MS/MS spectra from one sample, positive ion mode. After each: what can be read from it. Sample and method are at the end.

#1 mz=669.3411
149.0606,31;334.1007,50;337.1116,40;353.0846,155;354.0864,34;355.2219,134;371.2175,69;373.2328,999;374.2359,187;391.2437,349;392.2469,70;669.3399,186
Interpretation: Formula candidates: C34H54O11P+ 0.10. RT 6.1 min.

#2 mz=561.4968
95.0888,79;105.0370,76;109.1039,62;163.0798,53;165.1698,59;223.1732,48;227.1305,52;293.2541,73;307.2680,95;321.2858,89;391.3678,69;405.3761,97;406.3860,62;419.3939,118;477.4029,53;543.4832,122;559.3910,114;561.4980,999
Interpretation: Mass differences fit H2O to 543.4832. RT 6.7 min.

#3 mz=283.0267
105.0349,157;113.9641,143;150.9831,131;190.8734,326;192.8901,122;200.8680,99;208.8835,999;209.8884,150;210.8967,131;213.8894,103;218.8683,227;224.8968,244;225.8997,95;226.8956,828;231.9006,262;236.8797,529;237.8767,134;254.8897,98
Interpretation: Likely inorganic or metal-containing ion. RT 12.3 min.

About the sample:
Organism: Homo sapiens
Instrument: maXis
Preparation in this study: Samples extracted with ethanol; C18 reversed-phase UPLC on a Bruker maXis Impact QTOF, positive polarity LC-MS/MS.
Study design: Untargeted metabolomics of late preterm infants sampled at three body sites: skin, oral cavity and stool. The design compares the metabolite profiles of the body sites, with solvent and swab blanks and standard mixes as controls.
Clinical group: healthy late preterm infant
Material: skin swab
Method: C18 RP-UPLC maXis Impact positive mode
Keywords: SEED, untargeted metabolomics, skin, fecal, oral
